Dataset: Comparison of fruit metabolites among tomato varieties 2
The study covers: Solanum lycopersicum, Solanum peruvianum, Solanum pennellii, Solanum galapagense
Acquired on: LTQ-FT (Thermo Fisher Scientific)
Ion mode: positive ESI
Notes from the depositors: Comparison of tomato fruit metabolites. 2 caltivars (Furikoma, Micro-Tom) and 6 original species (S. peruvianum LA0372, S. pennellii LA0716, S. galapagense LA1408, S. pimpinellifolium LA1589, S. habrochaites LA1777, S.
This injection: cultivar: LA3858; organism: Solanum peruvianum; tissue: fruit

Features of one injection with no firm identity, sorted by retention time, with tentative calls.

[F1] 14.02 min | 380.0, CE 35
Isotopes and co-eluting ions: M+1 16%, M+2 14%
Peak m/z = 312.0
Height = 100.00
Reads as inorganic or metal-containing ion. This scan alone may not settle the call.

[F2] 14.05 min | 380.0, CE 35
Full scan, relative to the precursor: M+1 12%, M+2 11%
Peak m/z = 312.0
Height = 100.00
Reads as inorganic or metal-containing ion. This scan alone may not settle the call.

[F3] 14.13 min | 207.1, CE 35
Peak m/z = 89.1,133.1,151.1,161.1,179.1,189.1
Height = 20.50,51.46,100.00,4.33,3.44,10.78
Best ion formula, uncertain: C11H15N2O2+.
Candidates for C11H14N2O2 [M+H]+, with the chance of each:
2-[(2,4-dimethoxyphenyl)methylamino]acetonitrile, COc1ccc(CNCC#N)c(OC)c1, p=0.10
other, p=0.90

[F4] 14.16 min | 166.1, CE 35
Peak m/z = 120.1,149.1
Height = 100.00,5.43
Best ion formula, uncertain: C9H12NO2+. This scan alone may not settle the call.

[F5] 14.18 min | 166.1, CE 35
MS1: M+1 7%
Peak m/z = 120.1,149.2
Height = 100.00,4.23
Best ion formula, uncertain: C9H12NO2+. This scan alone may not settle the call.

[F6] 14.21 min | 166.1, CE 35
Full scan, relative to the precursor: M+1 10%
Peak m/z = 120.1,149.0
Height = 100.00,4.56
Best ion formula, uncertain: C9H12NO2+. This scan alone may not settle the call.

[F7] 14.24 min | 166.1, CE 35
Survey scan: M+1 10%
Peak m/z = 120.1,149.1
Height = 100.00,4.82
Ion formula C9H12NO2+; adduct and structure open. This scan alone may not settle the call.

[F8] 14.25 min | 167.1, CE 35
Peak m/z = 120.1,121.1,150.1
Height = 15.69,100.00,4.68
Best ion formula, uncertain: C9H12NO2+. The selected precursor is its M+1 isotope peak.

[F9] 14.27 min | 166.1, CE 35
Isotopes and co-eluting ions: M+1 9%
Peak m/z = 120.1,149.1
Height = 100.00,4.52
Best ion formula, uncertain: C9H12NO2+.

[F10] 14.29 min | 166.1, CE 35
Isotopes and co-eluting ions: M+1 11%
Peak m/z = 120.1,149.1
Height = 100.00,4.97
Best ion formula, uncertain: C9H12NO2+. This scan alone may not settle the call.

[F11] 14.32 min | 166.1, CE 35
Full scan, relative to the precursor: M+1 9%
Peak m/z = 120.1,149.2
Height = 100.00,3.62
Best ion formula, uncertain: C9H12NO2+. This scan alone may not settle the call.

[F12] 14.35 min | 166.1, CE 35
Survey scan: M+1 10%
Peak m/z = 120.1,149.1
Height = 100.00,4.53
Best ion formula, uncertain: C9H12NO2+.

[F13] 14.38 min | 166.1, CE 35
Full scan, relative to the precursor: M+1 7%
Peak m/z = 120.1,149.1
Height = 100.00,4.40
Best ion formula, uncertain: C9H12NO2+.

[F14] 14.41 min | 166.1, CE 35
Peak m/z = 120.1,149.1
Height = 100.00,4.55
Best ion formula, uncertain: C9H12NO2+.

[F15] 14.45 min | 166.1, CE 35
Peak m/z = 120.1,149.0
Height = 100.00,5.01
Best ion formula, uncertain: C9H12NO2+. This scan alone may not settle the call.

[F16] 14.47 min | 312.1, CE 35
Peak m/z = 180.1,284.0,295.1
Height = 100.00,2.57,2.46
Best ion formula, uncertain: C12H18N5O5+. This scan alone may not settle the call.
Candidates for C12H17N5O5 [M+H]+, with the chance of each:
N2,N2-Dimethylguanosine, CN(C)c1nc2c(ncn2C2OC(CO)C(O)C2O)c(=O)[nH]1, p=0.26
OCCNc1ncnc2c1ncn2C1OC(CO)C(O)C1O, p=0.04
CCNc1nc2c(ncn2C2OC(CO)C(O)C2O)c(=O)[nH]1, p=0.03
other, p=0.67

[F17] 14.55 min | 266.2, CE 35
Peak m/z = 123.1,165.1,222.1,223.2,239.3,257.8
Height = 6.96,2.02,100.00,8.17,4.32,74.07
Reads as multiply charged ion. Another ion of the same compound would help confirm this.

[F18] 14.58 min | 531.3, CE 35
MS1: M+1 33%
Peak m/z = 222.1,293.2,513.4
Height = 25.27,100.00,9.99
Tentatively Kukoamine A, O=C(CCc1ccc(O)c(O)c1)NCCCNCCCCNCCCNC(=O)CCc1ccc(O)c(O)c1 or a related isomer (C28H42N4O6, [M+H]+).
Candidates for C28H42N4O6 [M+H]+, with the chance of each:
Kukoamine A, O=C(CCc1ccc(O)c(O)c1)NCCCNCCCCNCCCNC(=O)CCc1ccc(O)c(O)c1, p=0.32
Kukoamine C, NCCCN(CCCCN(CCCN)C(=O)CCc1ccc(O)c(O)c1)C(=O)CCc1ccc(O)c(O)c1, p=0.06
Kukoamine B, NCCCN(CCCCNCCCNC(=O)CCc1ccc(O)c(O)c1)C(=O)CCc1ccc(O)c(O)c1, p=0.06
1,14-Sperminedihomovanillamide, COc1cc(CC(=O)NCCCNCCCCNCCCNC(=O)Cc2ccc(O)c(OC)c2)ccc1O, p=0.05
other, p=0.51

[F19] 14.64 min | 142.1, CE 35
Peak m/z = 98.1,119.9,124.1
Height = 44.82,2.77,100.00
Best ion formula, uncertain: C6H12N3O+. This scan alone may not settle the call.

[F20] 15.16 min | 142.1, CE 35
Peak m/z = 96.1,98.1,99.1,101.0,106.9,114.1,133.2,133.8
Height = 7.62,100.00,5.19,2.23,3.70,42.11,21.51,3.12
Ion formula C6H12N3O+; adduct and structure open. This scan alone may not settle the call.

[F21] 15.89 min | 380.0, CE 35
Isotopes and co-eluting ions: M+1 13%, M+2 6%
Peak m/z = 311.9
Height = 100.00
Reads as inorganic or metal-containing ion. This scan alone may not settle the call.

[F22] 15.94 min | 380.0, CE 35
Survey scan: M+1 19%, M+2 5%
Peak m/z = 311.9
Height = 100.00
Reads as inorganic or metal-containing ion. This scan alone may not settle the call.
